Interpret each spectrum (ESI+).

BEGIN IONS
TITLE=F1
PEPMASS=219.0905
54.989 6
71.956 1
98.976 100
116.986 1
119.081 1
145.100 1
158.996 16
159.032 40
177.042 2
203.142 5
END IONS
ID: Reads as metal adduct ion. It comes off at 513 s.

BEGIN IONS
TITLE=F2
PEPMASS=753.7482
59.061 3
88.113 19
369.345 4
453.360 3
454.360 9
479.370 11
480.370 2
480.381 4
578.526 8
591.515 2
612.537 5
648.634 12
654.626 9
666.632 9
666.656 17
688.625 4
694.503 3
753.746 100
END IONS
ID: Low-mass fragments fit 88.113 C5H14N+, 59.061 C2H7N2+. No formula scored well. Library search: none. It comes off at 493 s.

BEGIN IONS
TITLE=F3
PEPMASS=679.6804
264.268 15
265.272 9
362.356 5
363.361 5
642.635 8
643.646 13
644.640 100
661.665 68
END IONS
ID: Reads as inorganic or metal-containing ion. It comes off at 554 s.

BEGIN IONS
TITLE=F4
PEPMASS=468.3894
88.113 5
89.061 5
102.129 2
133.086 9
177.112 6
195.123 2
221.141 1
239.149 2 C10H23O6+
283.175 55 C12H27O7+
381.219 1
408.209 1
415.307 1
433.326 2
433.400 1
451.360 18
451.455 1
468.388 100 C24H54NO7+ precursor
END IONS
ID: Tentatively Hexaethylene glycol monododecyl ether, CCCCCCCCCCCCOCCOCCOCCOCCOCCOCCO or a related isomer (C24H50O7, [M+NH4]+). It comes off at 690 s.
Structure candidates for C24H50O7 [M+NH4]+, most likely first: Hexaethylene glycol monododecyl ether, CCCCCCCCCCCCOCCOCCOCCOCCOCCOCCO: 0.27; CCCCCCCCCCC(C)OCCOCCOCCOCCOCCOCCO (in silico): 0.04; CCCCCCCC(CCCC)OCCOCCOCCOCCOCCOCCO: 0.03; something else: 0.66

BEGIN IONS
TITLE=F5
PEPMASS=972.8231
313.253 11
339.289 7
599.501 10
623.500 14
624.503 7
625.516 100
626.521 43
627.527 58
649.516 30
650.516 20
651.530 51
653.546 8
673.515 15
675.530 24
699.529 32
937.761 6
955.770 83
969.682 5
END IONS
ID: Ion formula probably C58H111NNaO8+. This ion alone may not settle the call. It comes off at 604 s.

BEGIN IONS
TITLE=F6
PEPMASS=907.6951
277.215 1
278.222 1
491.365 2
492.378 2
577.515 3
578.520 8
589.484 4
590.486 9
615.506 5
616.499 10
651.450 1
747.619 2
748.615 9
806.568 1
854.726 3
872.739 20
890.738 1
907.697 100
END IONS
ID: Ion formula probably C55H96NaO8+. This ion alone may not settle the call. It comes off at 525 s.

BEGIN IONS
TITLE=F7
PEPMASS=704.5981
135.115 4
147.113 3
161.131 4
184.073 5
189.163 2
243.208 4
257.227 2
301.219 5
319.225 7 C20H31O3+
361.366 4
367.338 10 C27H43+
369.352 100 C27H45+
389.385 5
669.641 5
669.670 17
687.574 14 C47H75O3+ (NH3 lost)
687.674 3
704.601 96 C47H78NO3+ precursor
END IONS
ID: Likely the lipid CE 20:5;O (C47H74O3, [M+NH4]+). It comes off at 572 s.

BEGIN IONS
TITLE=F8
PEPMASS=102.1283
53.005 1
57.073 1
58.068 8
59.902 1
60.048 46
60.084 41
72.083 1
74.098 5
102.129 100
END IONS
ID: Ion formula probably C6H16N+. It comes off at 541 s.

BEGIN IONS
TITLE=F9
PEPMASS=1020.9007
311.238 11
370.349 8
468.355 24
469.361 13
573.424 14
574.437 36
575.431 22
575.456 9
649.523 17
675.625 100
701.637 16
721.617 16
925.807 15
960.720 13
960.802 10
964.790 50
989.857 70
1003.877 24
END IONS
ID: Neutral losses: NH3 to 1003.877, CH5N to 989.857. No formula scored well. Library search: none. It comes off at 668 s.

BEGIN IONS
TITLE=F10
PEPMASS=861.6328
88.113 2
548.473 1
549.486 4 C35H65O4+
550.493 6
573.475 1
574.486 2 C39H67K+•
575.501 6 C37H67O4+
576.506 12 C39H69K+•
577.525 1
588.461 1
601.517 2 C39H69O4+
602.520 4 C41H71K+•
604.536 2 C41H73K+•
689.535 1
760.581 1
844.687 1
844.719 4
861.634 100 C53H90KO6+ precursor
END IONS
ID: Ion formula probably C53H90KO6+. It comes off at 578 s.

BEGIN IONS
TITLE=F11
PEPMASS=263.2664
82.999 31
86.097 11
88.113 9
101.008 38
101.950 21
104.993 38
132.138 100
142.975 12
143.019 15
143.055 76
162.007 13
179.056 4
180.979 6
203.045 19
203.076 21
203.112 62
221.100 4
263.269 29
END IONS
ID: Possibly a dimer of the ion at 132.138. No formula scored well. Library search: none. It comes off at 752 s.

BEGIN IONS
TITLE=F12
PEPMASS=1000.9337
573.482 1
587.500 1 C38H67O4+
601.518 13 C39H69O4+
629.549 1 C41H73O4+
677.642 2 C44H85O4+
687.624 1 C45H83O4+
699.624 2 C46H83O4+
701.642 12 C46H85O4+
703.657 11 C46H87O4+
705.673 2 C46H89O4+
715.656 1 C47H87O4+
727.661 1 C48H87O4+
983.895 3 C64H119O6+ (NH3 lost)
1000.921 100 C64H122NO6+ precursor
END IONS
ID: Ion formula probably C64H122NO6+. It comes off at 691 s.

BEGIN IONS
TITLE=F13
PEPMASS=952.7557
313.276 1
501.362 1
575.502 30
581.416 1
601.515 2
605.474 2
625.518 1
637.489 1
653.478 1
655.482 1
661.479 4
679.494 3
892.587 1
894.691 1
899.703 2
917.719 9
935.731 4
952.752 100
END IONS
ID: Neutral losses: NH3 to 935.731, H2O + NH3 to 917.719. No formula scored well. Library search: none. It comes off at 523 s.

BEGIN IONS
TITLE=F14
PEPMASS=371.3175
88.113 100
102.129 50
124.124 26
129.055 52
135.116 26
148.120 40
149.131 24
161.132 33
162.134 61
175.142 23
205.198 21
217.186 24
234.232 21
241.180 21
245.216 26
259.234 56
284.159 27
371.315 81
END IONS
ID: Low-mass fragments fit 161.132 C12H17+, 129.055 C6H9O3+, 88.113 C5H14N+. No formula scored well. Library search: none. It comes off at 681 s.

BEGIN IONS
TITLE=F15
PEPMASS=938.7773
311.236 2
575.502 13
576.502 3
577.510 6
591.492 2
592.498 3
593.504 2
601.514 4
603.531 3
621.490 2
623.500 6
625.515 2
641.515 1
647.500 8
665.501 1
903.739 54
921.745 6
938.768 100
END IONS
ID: Neutral losses: H2O + NH3 to 903.739. No formula scored well. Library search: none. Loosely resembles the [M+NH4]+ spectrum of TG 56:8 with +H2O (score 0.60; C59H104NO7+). It comes off at 548 s.

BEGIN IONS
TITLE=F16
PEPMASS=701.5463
135.119 1
147.118 3
161.130 3
203.184 2
219.212 2
233.224 2
243.210 2
259.240 3
269.198 2
287.278 2
297.185 3
311.141 2
315.195 6
333.203 28 C18H30NaO4+
367.331 2
369.351 100
603.527 3
701.548 99 C45H74NaO4+ precursor
END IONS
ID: Ion C45H74NaO4+, likely [M+Na]+ of C45H74O4; structure open. This ion alone may not settle the call. It comes off at 516 s.

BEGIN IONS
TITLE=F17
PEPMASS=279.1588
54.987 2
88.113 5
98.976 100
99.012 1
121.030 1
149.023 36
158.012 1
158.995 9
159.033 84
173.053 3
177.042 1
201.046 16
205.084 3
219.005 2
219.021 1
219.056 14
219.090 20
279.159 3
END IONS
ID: Reads as calcium adduct ion (CaC10H27N2O4+). It comes off at 528 s.

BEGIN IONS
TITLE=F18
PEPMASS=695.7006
88.113 4
252.269 3
264.269 26 C18H34N+
282.278 3
339.291 4
340.292 3
395.349 2
396.353 3
579.532 2
580.535 71
602.624 2
614.620 9 C42H80NO+ (C2H11NO2 lost)
632.630 100 C42H82NO2+ (C2H9NO lost)
650.644 41 C42H84NO3+ (C2H7N lost)
660.598 22
677.651 3
678.480 2
678.604 2
END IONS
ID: Ion formula probably C44H91N2O3+. It comes off at 534 s.

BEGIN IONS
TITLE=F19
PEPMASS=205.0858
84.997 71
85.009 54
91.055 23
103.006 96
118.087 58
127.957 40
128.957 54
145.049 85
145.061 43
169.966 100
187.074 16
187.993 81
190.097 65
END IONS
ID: Ion formula probably C12H13O3+. The call may need more than this one scan. Much of the strong signal is not assigned to this ion. It comes off at 487 s.

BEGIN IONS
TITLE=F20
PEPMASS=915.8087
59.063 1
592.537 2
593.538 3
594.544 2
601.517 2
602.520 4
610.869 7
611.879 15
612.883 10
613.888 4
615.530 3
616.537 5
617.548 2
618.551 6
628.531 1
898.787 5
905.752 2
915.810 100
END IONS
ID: Ion formula probably C57H107N2O6+. This ion alone may not settle the call. It comes off at 627 s.

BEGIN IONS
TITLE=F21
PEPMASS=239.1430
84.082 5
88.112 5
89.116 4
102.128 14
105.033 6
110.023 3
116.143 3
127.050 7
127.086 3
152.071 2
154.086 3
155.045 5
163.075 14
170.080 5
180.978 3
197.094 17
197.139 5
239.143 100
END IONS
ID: Low-mass fragments fit 116.143 C7H18N+, 102.128 C6H16N+, 88.112 C5H14N+. No formula scored well. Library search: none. It comes off at 743 s.

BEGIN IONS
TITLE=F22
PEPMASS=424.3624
87.049 2
88.115 12
89.061 9
97.103 2
102.126 2
133.084 18
149.018 4
151.093 3
177.105 5
195.125 3
239.150 82 C10H23O6+
239.177 2
325.274 5 C20H37O3+ (C2H13NO3 lost)
337.225 2
337.244 6
339.157 3
407.338 34 C22H47O6+ (NH3 lost)
424.363 100 C22H50NO6+ precursor
END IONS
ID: Ion formula probably C22H50NO6+. The call may need more than this one scan. It comes off at 526 s.
Structure candidates for C22H46O6 [M+NH4]+, most likely first: Laureth-5, CCCCCCCCCCCCOCCOCCOCCOCCOCCO: 0.13; CCCCCCCCCCC(C)OCCOCCOCCOCCOCCO: 0.11; CCCCCCCCCC(CC)OCCOCCOCCOCCOCCO: 0.05; something else: 0.71

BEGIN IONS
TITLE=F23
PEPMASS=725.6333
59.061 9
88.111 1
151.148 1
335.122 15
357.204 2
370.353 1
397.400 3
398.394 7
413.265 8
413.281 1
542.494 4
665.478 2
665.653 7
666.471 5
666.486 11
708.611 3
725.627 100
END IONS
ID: Low-mass fragments fit 151.148 C11H19+, 59.061 C2H7N2+. No formula scored well. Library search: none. It comes off at 547 s.

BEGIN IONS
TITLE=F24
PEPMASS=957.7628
59.064 27
88.113 5 C5H14N+
611.494 6 C42H63N2O+
658.502 5 C40H68NO6+
660.508 4
872.679 100 C56H90NO6+ (C5H11N lost)
875.704 4 C59H91N2O3+ (C2H10O3 lost)
897.681 8
899.699 4
899.734 5
922.753 8
940.709 13
END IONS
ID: Ion formula probably C61H101N2O6+. This ion alone may not settle the call. It comes off at 580 s.

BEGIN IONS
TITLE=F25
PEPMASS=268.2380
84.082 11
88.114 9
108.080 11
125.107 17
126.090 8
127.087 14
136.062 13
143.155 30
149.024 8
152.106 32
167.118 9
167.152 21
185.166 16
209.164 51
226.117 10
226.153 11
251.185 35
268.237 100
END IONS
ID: Neutral losses: C3H9N to 209.164. Low-mass fragments fit 143.155 C8H19N2+, 125.107 C7H13N2+, 108.080 C7H10N+, 84.082 C5H10N+. No formula scored well. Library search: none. It comes off at 718 s.

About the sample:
Source: Rattus norvegicus
Run details: treatment: 8 weeks exercise training; material: plasma; time: 106 week of age; strain: high responder to training (HRT); method: RP LC-QTOF; sex: Female
Study: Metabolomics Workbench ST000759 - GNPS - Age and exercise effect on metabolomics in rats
